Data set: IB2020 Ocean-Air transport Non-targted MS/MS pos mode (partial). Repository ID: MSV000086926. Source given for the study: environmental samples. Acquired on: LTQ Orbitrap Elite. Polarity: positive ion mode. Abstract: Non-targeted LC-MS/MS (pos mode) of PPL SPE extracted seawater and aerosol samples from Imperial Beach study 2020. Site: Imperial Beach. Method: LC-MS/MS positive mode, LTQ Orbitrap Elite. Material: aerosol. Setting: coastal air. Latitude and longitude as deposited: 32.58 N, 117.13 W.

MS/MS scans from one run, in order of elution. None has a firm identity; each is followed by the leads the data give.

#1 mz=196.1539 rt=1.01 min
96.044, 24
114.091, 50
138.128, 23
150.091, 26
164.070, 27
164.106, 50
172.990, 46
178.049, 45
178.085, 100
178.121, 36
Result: Ion formula probably C8H22NO4+. This spectrum alone may not be enough to confirm it.

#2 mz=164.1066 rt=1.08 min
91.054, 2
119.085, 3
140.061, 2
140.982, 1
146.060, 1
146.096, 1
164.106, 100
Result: Likely formula C10H13NO ([M+H]+, ion C10H14NO+).
Assigned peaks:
- m/z 91.054 C7H7+
- m/z 119.085 C9H11+
- m/z 146.096 C10H12N+
- m/z 164.106 C10H14NO+ (precursor)

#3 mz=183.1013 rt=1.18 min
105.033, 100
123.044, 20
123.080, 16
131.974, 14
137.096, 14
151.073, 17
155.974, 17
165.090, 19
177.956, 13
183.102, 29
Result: Likely formula C10H14O3 ([M+H]+, ion C10H15O3+).
Assigned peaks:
- m/z 105.033 C7H5O+
- m/z 123.044 C7H7O2+
- m/z 123.080 C8H11O+
- m/z 137.096 C9H13O+
- m/z 165.090 C10H13O2+
- m/z 183.102 C10H15O3+ (precursor)

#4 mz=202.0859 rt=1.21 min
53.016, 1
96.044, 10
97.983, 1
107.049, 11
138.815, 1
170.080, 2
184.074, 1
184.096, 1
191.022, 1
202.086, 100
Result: Ion formula probably C12H12NO2+. This spectrum alone may not be enough to confirm it.
Assigned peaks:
- m/z 96.044 C5H6NO+
- m/z 107.049 C7H7O+
- m/z 184.074 C12H10NO+
- m/z 202.086 C12H12NO2+ (precursor)
Structure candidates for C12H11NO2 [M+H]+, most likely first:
- 1-[(4-hydroxyphenyl)methyl]pyrrole-2-carbaldehyde, O=Cc1cccn1Cc1ccc(O)cc1 8%
- 4-(pyridin-3-yloxymethyl)phenol, Oc1ccc(COc2cccnc2)cc1 7%
- something else 85%

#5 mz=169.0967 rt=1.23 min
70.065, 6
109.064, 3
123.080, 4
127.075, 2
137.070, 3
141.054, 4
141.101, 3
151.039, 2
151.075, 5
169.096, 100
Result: Likely formula C8H12N2O2 ([M+H]+, ion C8H13N2O2+).
Assigned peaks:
- m/z 70.065 C4H8N+
- m/z 109.064 C7H9O+
- m/z 127.075 C7H11O2+
- m/z 137.070 C7H9N2O+
- m/z 141.101 C7H13N2O+
- m/z 169.096 C8H13N2O2+ (precursor)
Structure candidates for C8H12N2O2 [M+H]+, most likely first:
- Cyclo(-Ala-Pro), CC1N=C(O)C2CCCN2C1=O 47%
- something else 53%

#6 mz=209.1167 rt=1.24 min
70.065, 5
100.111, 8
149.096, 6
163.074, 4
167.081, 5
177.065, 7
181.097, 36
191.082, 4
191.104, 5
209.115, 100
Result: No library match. Formula: undetermined. Losses from the precursor: C2H6O to 163.074, C2H4O2 to 149.096. Low-mass fragments fit 167.081 C8H11N2O2+, 149.096 C10H13O+, 100.111 C6H14N+, 70.065 C4H8N+.

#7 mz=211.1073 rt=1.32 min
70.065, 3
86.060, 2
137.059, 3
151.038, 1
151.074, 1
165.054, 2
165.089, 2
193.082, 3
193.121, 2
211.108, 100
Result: Likely formula C10H14N2O3 ([M+H]+, ion C10H15N2O3+).

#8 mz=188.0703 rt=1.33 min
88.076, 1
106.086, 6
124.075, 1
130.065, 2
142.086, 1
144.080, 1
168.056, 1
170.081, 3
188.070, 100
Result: Ion formula probably C11H10NO2+. Possibly formed in the source.
